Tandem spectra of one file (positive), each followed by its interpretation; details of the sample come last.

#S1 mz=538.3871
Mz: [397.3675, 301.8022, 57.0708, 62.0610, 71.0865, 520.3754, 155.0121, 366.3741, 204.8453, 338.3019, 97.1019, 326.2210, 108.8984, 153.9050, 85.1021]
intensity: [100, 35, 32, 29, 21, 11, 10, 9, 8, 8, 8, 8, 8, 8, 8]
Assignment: Composition C27H57NO7P+; not identified further. This scan alone may not settle the call. RT = 221 s Energy setting: 40.

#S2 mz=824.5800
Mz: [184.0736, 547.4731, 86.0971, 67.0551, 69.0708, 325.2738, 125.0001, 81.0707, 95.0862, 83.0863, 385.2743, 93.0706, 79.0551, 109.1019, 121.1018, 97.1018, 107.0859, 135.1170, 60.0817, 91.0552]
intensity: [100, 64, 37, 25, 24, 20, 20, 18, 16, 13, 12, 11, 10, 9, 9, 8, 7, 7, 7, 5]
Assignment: Ion formula probably C46H83NO9P+. Likely class: Glycerophospholipids. The spectrum may be mixed. RT = 238 s Energy setting: 40.
Annotated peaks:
  385.2743 C18H42O6P+
  184.0736 C5H15NO4P+
  135.1170 C10H15+
  125.0001 C2H6O4P+
  121.1018 C9H13+
  109.1019 C8H13+
  107.0859 C8H11+
  97.1018 C7H13+
  95.0862 C7H11+
  93.0706 C7H9+
  91.0552 C7H7+
  86.0971 C5H12N+
  83.0863 C6H11+
  81.0707 C6H9+
  79.0551 C6H7+
  69.0708 C5H9+
  67.0551 C5H7+
  60.0817 C3H10N+

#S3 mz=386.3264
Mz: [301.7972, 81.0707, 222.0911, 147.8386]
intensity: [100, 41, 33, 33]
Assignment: Ion formula probably C22H44NO4+. This scan alone may not settle the call. Much of the strong signal is not assigned to this ion. RT = 187 s Energy setting: 40.

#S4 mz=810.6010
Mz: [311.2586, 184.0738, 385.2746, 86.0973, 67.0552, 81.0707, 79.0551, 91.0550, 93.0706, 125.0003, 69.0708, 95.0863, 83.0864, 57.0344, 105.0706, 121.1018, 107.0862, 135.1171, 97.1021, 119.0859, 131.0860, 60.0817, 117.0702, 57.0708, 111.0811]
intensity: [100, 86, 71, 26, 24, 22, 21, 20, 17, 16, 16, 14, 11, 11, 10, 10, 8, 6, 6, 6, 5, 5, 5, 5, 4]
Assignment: Ion formula probably C46H85NO8P+. Likely class: Glycerophospholipids. The spectrum may be mixed. RT = 229 s Energy setting: 40.
Annotated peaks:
  385.2746 C18H42O6P+
  184.0738 C5H15NO4P+
  135.1171 C10H15+
  131.0860 C10H11+
  125.0003 C2H6O4P+
  121.1018 C9H13+
  119.0859 C9H11+
  117.0702 C9H9+
  111.0811 C7H11O+
  107.0862 C8H11+
  105.0706 C8H9+
  97.1021 C7H13+
  95.0863 C7H11+
  93.0706 C7H9+
  91.0550 C7H7+
  86.0973 C5H12N+
  83.0864 C6H11+
  81.0707 C6H9+
  79.0551 C6H7+
  69.0708 C5H9+
  67.0552 C5H7+
  60.0817 C3H10N+
  57.0708 C4H9+
  57.0344 C3H5O+

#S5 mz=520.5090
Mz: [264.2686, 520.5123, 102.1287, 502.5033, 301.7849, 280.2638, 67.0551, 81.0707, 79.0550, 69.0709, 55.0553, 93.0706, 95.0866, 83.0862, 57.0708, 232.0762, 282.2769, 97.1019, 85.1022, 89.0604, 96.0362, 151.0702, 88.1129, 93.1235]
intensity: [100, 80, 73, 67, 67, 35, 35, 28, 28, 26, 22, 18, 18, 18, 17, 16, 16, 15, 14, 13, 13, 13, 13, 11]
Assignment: Composition C34H66NO2+; not identified further. RT = 222 s Energy setting: 40.
Annotated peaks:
  520.5123 C34H66NO2+ precursor
  102.1287 C6H16N+
  97.1019 C7H13+
  95.0866 C7H11+
  93.0706 C7H9+
  88.1129 C5H14N+
  85.1022 C6H13+
  83.0862 C6H11+
  81.0707 C6H9+
  79.0550 C6H7+
  69.0709 C5H9+
  67.0551 C5H7+
  57.0708 C4H9+
  55.0553 C4H7+

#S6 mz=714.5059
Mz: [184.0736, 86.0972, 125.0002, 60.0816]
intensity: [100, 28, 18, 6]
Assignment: Ion formula probably C39H73NO8P+. RT = 246 s Energy setting: 40.
Annotated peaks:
  184.0736 C5H15NO4P+
  125.0002 C2H6O4P+
  86.0972 C5H12N+
  60.0816 C3H10N+

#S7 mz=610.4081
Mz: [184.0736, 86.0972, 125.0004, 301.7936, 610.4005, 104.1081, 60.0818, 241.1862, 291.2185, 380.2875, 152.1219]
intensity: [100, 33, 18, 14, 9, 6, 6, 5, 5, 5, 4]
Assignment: Likely the lipid LPC 22:1;O2 or its isomer PC O-22:1;O2 (C30H60NO9P, [M+H]+). RT = 117 s Energy setting: 40.
Annotated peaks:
  291.2185 C15H31O5+
  184.0736 C5H15NO4P+
  125.0004 C2H6O4P+
  104.1081 C5H14NO+
  86.0972 C5H12N+
  60.0818 C3H10N+

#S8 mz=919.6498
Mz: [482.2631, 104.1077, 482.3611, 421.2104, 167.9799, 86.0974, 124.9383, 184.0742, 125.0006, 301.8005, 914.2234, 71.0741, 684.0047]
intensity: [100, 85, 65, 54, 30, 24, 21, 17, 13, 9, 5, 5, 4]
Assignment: By mass alone: 104.1077 C5H14NO+, 86.0974 C5H12N+. Often a marker: 104.1077 (choline); isomers are possible. No formula scored well. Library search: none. RT = 107 s Energy setting: 40.

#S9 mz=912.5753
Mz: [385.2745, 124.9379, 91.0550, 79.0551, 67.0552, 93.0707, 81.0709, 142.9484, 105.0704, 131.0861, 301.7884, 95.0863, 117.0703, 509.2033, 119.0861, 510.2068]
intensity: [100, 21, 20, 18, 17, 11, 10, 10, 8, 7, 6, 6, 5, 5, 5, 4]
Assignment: By mass alone: 131.0861 C10H11+, 117.0703 C9H9+, 105.0704 C8H9+, 95.0863 C7H11+, 93.0707 C7H9+, 91.0550 C7H7+, 81.0709 C6H9+, 79.0551 C6H7+, 67.0552 C5H7+. Often a marker: 91.0550 (benzyl or tropylium); isomers are possible. No formula scored well. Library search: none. RT = 224 s Energy setting: 40.

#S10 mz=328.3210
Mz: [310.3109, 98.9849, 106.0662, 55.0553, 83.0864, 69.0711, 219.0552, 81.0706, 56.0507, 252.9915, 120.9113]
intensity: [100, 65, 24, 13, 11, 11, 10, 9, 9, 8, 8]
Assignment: Composition C20H42NO2+; not identified further. RT = 126 s Energy setting: 40.

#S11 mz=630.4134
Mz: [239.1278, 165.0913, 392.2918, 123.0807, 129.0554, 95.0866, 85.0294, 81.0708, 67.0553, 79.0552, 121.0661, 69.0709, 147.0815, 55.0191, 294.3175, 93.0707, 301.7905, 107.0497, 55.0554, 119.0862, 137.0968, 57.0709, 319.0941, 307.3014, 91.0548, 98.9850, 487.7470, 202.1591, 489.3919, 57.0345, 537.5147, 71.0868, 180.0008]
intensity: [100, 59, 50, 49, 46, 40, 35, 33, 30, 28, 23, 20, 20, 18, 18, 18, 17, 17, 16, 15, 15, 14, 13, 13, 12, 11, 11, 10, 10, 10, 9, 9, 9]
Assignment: By mass alone: 137.0968 C9H13O+, 129.0554 C6H9O3+, 121.0661 C8H9O+, 119.0862 C9H11+, 107.0497 C7H7O+, 95.0866 C7H11+, 93.0707 C7H9+, 91.0548 C7H7+, 85.0294 C4H5O2+, 81.0708 C6H9+, 79.0552 C6H7+. No formula scored well. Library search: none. RT = 195 s Energy setting: 40.

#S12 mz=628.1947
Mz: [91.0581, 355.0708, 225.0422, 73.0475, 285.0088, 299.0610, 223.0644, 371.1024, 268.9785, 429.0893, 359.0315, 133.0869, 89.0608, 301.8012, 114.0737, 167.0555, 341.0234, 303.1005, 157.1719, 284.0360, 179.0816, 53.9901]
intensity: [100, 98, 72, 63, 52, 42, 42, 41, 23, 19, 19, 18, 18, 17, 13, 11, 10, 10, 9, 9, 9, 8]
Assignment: Reads as siloxane background ion. RT = 203 s Energy setting: 40.

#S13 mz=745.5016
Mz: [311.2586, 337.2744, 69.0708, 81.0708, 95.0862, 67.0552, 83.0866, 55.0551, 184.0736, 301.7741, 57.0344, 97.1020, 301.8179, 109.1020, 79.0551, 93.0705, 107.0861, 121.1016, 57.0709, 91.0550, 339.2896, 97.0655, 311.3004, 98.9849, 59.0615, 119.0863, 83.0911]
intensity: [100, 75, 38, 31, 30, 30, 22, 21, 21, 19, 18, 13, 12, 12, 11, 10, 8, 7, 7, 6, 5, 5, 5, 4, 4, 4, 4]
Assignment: Composition C40H74O10P+; not identified further. Likely class: Glycerophospholipids. RT = 237 s Energy setting: 40.
Annotated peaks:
  184.0736 C9H12O4+•
  121.1016 C9H13+
  119.0863 C9H11+
  109.1020 C8H13+
  107.0861 C8H11+
  98.9849 H4O4P+
  97.1020 C7H13+
  97.0655 C6H9O+
  95.0862 C7H11+
  93.0705 C7H9+
  91.0550 C7H7+
  83.0866 C6H11+
  81.0708 C6H9+
  79.0551 C6H7+
  69.0708 C5H9+
  67.0552 C5H7+
  57.0709 C4H9+
  57.0344 C3H5O+
  55.0551 C4H7+

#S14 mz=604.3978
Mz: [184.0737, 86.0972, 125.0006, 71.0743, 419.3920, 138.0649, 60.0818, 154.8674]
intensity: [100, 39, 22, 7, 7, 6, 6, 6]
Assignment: Ion formula probably C31H59NO8P+. Likely class: Glycerophospholipids. RT = 169 s Energy setting: 40.
Annotated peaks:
  419.3920 C28H51O2+ loss of C3H8NO6P
  184.0737 C5H15NO4P+
  125.0006 C2H6O4P+
  86.0972 C5H12N+
  60.0818 C3H10N+

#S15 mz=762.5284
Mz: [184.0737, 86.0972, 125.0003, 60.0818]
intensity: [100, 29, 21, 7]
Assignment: Likely the lipid PS 34:1 (C40H76NO10P, [M+H]+). RT = 196 s Energy setting: 40.
Annotated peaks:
  184.0737 C5H15NO4P+
  125.0003 C2H6O4P+
  86.0972 C5H12N+
  60.0818 C3H10N+

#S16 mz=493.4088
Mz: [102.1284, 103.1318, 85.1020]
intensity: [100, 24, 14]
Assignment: Ion formula probably C30H54NO4+. The selected precursor is its M+1 isotope peak. RT = 210 s Energy setting: 40.

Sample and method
Species: Homo sapiens; Rickettsia parkeri
Instrument: Thermo Q Exactive HF hybrid Orbitrap
Treatment: Rickettsia parkeri infection
Time: 4 days
Strain: A549
Material: A549 cells
Data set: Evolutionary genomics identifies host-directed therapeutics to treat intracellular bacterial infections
